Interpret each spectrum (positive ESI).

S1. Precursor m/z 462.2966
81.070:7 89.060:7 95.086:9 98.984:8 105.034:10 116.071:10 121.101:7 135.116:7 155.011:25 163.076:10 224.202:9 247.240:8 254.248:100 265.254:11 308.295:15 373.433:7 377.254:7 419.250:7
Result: Low-mass fragments fit 135.116 C10H15+, 121.101 C9H13+, 116.071 C5H10NO2+, 95.086 C7H11+, 89.060 C4H9O2+, 81.070 C6H9+. Tentative formulas, best first: C23H45NO6P+, score 0.09. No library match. Retention 5.4 min.

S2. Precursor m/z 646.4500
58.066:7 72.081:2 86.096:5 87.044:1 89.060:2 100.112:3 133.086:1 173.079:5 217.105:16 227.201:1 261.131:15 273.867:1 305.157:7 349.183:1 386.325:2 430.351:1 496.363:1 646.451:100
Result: Low-mass fragments fit 133.086 C6H13O3+, 100.112 C6H14N+, 89.060 C4H9O2+, 86.096 C5H12N+, 72.081 C4H10N+, 58.066 C3H8N+. Commonly read as 86.096 (leucine or isoleucine immonium), though other structures fit. Formula: undetermined. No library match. Retention 5.4 min.

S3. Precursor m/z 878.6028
87.044:4 89.060:23[C4H9O2+] 133.086:13[C6H13O3+] 177.112:3 227.201:100[C14H27O2+]
Result: Likely CCCCCCCCCCCC(=O)OCCOCCOCCOCCOCCOCCOCCOCCOCCOCCOCCOCCOCCOCCOCCO or a close isomer (C42H84O17, [M+NH4]+). Retention 5.5 min.
Possible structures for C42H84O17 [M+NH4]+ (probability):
CCCCCCCCCCCC(=O)OCCOCCOCCOCCOCCOCCOCCOCCOCCOCCOCCOCCOCCOCCOCCO 75%
something else 25%

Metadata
Species: Homo sapiens
MS platform: Q Exactive
Study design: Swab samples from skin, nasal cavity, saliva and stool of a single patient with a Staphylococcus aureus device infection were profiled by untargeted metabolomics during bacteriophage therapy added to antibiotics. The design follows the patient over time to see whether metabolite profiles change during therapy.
Extract: methanol-water (4:1)
Time: day 18
Clinical group: Staphylococcus aureus device infection
Treatment: bacteriophage therapy with antibiotics
Method: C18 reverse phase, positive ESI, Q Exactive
Material: saliva swab
Project: Bacteriophage
Keywords: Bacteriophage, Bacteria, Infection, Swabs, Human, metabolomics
